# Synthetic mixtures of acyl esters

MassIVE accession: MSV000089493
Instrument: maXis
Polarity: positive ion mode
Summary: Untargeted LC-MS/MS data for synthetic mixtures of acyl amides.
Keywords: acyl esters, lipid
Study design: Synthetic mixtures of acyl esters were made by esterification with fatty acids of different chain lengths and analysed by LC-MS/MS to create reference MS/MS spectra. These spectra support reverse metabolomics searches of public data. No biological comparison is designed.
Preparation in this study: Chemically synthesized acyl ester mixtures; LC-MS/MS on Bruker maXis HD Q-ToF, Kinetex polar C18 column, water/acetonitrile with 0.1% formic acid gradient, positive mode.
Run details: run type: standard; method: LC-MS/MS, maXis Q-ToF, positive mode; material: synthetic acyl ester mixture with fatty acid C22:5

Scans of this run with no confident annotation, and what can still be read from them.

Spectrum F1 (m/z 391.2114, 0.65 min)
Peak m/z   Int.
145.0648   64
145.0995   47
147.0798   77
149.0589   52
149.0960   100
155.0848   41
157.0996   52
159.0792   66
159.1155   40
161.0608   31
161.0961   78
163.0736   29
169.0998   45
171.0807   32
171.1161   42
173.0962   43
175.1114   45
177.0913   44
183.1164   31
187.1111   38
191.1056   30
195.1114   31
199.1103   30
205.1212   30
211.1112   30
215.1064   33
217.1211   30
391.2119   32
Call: Ion C22H31O6+, likely [M+H]+ of C22H30O6; structure open.
Peaks: 145.0648 C10H9O+ | 147.0798 C10H11O+ | 149.0589 C9H9O2+ | 149.0960 C10H13O+ | 155.0848 C12H11+ | 159.0792 C11H11O+ | 161.0961 C11H13O+ | 171.0807 C12H11O+ | 173.0962 C12H13O+ | 175.1114 C12H15O+ | 177.0913 C11H13O2+ | 183.1164 C14H15+ | 187.1111 C13H15O+ | 191.1056 C12H15O2+ | 199.1103 C14H15O+ (C8H16O5 lost) | 205.1212 C13H17O2+ (C9H14O4 lost) | 211.1112 C15H15O+ (C7H16O5 lost) | 215.1064 C14H15O2+ (C8H16O4 lost) | 217.1211 C14H17O2+ (C8H14O4 lost) | 391.2119 C22H31O6+ (precursor)

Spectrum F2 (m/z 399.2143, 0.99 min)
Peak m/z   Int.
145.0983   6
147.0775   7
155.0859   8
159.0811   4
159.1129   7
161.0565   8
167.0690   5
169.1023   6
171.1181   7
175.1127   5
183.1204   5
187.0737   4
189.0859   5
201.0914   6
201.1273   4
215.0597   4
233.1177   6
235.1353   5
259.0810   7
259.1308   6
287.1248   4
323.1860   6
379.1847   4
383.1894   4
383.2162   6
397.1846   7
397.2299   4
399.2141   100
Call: Ion formula probably C22H32NaO5+.

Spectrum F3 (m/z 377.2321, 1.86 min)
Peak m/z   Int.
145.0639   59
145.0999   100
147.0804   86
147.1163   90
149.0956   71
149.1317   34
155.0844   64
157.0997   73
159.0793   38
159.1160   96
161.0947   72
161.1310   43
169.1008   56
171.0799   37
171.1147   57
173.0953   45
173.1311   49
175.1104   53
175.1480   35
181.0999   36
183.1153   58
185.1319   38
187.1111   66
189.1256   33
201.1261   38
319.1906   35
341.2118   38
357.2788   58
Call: Ion C22H33O5+, likely [M+H]+ of C22H32O5; structure open.
Peaks: 145.0639 C10H9O+ | 147.0804 C10H11O+ | 149.0956 C10H13O+ | 149.1317 C11H17+ | 155.0844 C12H11+ | 159.0793 C11H11O+ | 161.0947 C11H13O+ | 171.0799 C12H11O+ | 173.0953 C12H13O+ | 175.1104 C12H15O+ | 175.1480 C13H19+ | 181.0999 C14H13+ (C8H20O5 lost) | 183.1153 C14H15+ (C8H18O5 lost) | 187.1111 C13H15O+ (C9H18O4 lost) | 201.1261 C14H17O+ (C8H16O4 lost) | 319.1906 C19H27O4+ (C3H6O lost)

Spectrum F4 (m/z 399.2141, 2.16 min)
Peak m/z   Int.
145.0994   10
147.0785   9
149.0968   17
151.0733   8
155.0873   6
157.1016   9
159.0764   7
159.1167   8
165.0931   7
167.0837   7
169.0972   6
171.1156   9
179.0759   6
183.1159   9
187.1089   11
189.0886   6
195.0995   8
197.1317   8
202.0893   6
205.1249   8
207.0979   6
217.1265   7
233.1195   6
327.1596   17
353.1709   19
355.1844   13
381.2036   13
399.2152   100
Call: Precursor loses C2H6O to 353.1709.

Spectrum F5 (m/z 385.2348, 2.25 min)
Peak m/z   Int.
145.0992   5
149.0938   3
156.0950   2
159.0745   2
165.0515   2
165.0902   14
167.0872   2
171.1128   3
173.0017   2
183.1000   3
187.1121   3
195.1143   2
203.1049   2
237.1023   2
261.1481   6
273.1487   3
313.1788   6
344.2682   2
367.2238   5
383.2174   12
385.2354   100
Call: Ion formula probably C22H34NaO4+.
Peaks: 149.0938 C8H14NaO+ | 165.0515 C7H10NaO3+ | 165.0902 C10H13O2+ | 183.1000 C10H15O3+ | 203.1049 C13H15O2+ (C9H19NaO2 lost) | 261.1481 C16H21O3+ (C6H13NaO lost) | 273.1487 C17H21O3+ (C5H13NaO lost) | 367.2238 C22H32NaO3+ (H2O lost) | 385.2354 C22H34NaO4+ (precursor)

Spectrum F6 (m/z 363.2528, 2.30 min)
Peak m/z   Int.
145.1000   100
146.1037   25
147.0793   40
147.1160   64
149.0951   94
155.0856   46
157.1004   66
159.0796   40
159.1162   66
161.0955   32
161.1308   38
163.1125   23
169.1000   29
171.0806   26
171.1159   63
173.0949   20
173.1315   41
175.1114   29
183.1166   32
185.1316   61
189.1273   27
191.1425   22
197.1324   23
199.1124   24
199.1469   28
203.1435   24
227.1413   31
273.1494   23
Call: Ion C22H35O4+, likely [M+H]+ of C22H34O4; structure open.
Peaks: 147.0793 C10H11O+ | 149.0951 C10H13O+ | 155.0856 C12H11+ | 159.0796 C11H11O+ | 161.0955 C11H13O+ | 171.0806 C12H11O+ (C10H24O3 lost) | 173.0949 C12H13O+ (C10H22O3 lost) | 175.1114 C12H15O+ (C10H20O3 lost) | 183.1166 C14H15+ (C8H20O4 lost) | 189.1273 C13H17O+ (C9H18O3 lost) | 191.1425 C13H19O+ (C9H16O3 lost) | 197.1324 C15H17+ (C7H18O4 lost) | 199.1469 C15H19+ (C7H16O4 lost)

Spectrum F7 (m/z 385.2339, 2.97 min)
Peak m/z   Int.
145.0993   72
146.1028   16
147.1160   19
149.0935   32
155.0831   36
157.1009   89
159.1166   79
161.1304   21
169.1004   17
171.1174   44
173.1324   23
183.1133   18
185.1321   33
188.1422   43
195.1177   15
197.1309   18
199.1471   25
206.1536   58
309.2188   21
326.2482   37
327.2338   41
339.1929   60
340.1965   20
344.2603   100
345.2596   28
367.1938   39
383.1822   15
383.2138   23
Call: Ion C22H34NaO4+, likely [M+Na]+ of C22H34O4; structure open.

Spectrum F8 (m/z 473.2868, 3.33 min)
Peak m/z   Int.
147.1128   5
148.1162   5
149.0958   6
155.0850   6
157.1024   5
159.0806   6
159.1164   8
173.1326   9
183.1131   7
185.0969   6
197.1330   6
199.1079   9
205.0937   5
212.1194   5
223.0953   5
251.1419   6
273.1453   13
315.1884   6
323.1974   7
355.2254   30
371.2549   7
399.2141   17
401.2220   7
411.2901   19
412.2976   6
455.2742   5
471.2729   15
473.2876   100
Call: Ion formula probably C26H42NaO6+.
Peaks: 149.0958 C10H13O+ | 155.0850 C12H11+ | 159.0806 C11H11O+ | 199.1079 C12H16NaO+ | 212.1194 C15H16O+• | 223.0953 C12H15O4+ | 251.1419 C18H19O+ | 273.1453 C15H22NaO3+ | 323.1974 C20H28NaO2+ (C6H14O4 lost) | 355.2254 C23H31O3+ (C3H11NaO3 lost) | 399.2141 C22H32NaO5+ (C4H10O lost) | 455.2742 C26H40NaO5+ (H2O lost) | 473.2876 C26H42NaO6+ (precursor)

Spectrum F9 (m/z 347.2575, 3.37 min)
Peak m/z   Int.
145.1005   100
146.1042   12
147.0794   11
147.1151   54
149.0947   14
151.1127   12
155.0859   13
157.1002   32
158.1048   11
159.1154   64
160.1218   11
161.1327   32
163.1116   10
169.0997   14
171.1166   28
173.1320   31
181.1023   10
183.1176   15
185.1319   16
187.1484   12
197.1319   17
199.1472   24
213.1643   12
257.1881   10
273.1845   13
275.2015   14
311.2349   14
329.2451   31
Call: Precursor loses H2O to 329.2451, 2 H2O to 311.2349. By mass alone: 163.1116 C11H15O+.

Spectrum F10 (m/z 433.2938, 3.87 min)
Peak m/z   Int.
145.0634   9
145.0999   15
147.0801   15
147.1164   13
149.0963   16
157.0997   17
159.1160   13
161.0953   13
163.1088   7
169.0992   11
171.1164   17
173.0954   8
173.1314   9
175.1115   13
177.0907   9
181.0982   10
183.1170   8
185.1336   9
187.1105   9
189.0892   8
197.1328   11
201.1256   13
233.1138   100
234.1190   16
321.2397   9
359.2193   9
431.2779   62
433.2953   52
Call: Ion formula probably C26H41O5+.

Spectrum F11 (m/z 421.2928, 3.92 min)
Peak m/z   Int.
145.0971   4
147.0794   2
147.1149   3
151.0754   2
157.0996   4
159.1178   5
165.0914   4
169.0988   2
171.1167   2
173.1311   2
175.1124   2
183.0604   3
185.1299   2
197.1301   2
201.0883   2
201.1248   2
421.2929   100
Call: Ion formula probably C23H42NaO5+. This ion alone may not settle the call.
Peaks: 147.0794 C10H11O+ | 151.0754 C9H11O2+ | 165.0914 C10H13O2+ | 201.1248 C12H18NaO+ | 421.2929 C23H42NaO5+ (precursor)

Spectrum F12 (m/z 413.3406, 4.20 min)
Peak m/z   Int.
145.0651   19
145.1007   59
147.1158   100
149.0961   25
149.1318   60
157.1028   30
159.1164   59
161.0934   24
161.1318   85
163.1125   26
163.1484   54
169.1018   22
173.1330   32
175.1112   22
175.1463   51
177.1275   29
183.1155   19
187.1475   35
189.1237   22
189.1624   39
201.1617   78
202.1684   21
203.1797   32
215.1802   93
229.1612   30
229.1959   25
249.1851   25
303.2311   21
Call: Ion formula probably C28H45O2+. A better scan would help confirm this.
Peaks: 145.0651 C10H9O+ | 149.0961 C10H13O+ | 149.1318 C11H17+ | 163.1484 C12H19+ | 175.1112 C12H15O+ | 177.1275 C12H17O+ | 183.1155 C14H15+ | 187.1475 C14H19+ | 189.1624 C14H21+ | 249.1851 C16H25O2+ (C12H20 lost) | 303.2311 C20H31O2+ (C8H14 lost)

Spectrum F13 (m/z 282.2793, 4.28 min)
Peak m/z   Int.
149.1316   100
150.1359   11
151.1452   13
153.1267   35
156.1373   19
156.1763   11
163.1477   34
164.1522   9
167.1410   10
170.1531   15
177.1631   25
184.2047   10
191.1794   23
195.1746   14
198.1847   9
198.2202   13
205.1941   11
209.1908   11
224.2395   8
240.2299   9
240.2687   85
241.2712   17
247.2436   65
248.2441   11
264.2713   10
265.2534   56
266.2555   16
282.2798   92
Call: Precursor loses C2H2O to 240.2687. By mass alone: 153.1267 C10H17O+.

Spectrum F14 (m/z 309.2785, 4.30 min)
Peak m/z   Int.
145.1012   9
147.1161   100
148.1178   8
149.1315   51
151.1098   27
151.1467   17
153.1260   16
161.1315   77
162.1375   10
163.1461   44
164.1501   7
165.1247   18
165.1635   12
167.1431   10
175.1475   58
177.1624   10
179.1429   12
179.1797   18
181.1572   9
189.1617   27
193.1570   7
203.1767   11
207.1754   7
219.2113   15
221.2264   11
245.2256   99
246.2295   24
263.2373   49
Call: Formula candidates: C20H37O2+ 0.64. Top candidate: [M+H]+ of C20H36O2. Assuming C20H37O2+: assigned ions: 245.2256 C18H29+, 221.2264 C16H29+, 193.1570 C13H21O+, 181.1572 C12H21O+, 179.1797 C13H23+, 179.1429 C12H19O+, 177.1624 C13H21+, 167.1431 C11H19O+, 165.1635 C12H21+, 153.1260 C10H17O+, 151.1467 C11H19+, 149.1315 C11H17+.

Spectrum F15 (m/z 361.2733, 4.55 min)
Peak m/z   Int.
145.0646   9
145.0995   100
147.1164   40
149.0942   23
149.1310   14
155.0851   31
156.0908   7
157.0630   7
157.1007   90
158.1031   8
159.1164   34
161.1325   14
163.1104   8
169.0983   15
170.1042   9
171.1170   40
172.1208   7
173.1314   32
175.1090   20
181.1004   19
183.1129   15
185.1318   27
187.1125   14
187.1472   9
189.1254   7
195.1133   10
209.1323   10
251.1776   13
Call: By mass alone: 155.0851 C12H11+.

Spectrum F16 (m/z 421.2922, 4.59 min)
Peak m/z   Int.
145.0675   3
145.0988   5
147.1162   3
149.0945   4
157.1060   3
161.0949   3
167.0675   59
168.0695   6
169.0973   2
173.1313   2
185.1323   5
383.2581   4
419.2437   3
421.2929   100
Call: Ion formula probably C23H42NaO5+. A better scan would help confirm this.
Structure candidates for C23H42O5 [M+Na]+, most likely first: 5,6,9-trihydroxy-2,2,9-trimethylicosa-7,11-dienoic acid, CCCCCCCCC=CCC(C)(O)C=CC(O)C(O)CCC(C)(C)C(=O)O (0.09) | 5,6,7-trihydroxy-2,2,7-trimethylicosa-8,11-dienoic acid, CCCCCCCCC=CCC=CC(C)(O)C(O)C(O)CCC(C)(C)C(=O)O (0.03) | not listed (0.88)
Peaks: 161.0949 C11H13O+ | 167.0675 C7H12NaO3+ | 421.2929 C23H42NaO5+ (precursor)

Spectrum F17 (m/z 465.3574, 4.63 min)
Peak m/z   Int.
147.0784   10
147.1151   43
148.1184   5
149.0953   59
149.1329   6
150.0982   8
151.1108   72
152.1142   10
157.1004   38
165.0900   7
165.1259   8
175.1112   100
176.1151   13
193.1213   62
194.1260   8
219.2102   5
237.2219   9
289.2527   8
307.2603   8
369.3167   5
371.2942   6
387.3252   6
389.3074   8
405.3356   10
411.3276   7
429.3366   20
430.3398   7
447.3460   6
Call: Ion C28H49O5+, likely [M+H]+ of C28H48O5; structure open.
Peaks: 149.0953 C10H13O+ | 149.1329 C11H17+ | 151.1108 C10H15O+ | 165.0900 C10H13O2+ | 165.1259 C11H17O+ | 175.1112 C12H15O+ | 193.1213 C12H17O2+ | 219.2102 C16H27+ | 289.2527 C20H33O+ (C8H16O4 lost) | 371.2942 C25H39O2+ (C3H10O3 lost) | 387.3252 C26H43O2+ (C2H6O3 lost) | 405.3356 C26H45O3+ (C2H4O2 lost) | 429.3366 C28H45O3+ (2 H2O lost) | 447.3460 C28H47O4+ (H2O lost)

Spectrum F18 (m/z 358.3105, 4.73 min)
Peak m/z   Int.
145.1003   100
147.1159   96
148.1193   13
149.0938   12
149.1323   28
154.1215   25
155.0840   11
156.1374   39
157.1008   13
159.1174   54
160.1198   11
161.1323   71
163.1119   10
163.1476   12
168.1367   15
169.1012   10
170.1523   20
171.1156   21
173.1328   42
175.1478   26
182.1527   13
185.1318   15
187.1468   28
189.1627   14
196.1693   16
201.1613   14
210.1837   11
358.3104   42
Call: Ion formula probably C24H40NO+.
Structure candidates for C24H39NO [M+H]+, most likely first: C=CCC(C)(N)C1CCC2C3CC=C4CC(O)CCC4(C)C3CCC21C (0.10) | CC12CCC3C(CCC4CC(C=CCCCN)CCC43C)C1CCC2=O (0.04) | not listed (0.86)
Peaks: 149.1323 C11H17+ | 154.1215 C9H16NO+ | 155.0840 C12H11+ | 156.1374 C9H18NO+ | 163.1119 C11H15O+ (C13H25N lost) | 163.1476 C12H19+ (C12H21NO lost) | 168.1367 C10H18NO+ (C14H22 lost) | 175.1478 C13H19+ (C11H21NO lost) | 182.1527 C11H20NO+ (C13H20 lost) | 187.1468 C14H19+ (C10H21NO lost) | 189.1627 C14H21+ (C10H19NO lost) | 196.1693 C12H22NO+ (C12H18 lost) | 210.1837 C13H24NO+ (C11H16 lost) | 358.3104 C24H40NO+ (precursor)

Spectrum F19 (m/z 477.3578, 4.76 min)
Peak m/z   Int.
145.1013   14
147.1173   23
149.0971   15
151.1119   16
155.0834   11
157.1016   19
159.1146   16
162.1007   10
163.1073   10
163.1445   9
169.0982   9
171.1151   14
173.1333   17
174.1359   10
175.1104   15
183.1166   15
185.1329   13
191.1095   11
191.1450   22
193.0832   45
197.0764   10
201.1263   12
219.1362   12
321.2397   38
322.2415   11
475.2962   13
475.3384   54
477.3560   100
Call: Ion formula probably C29H49O5+.
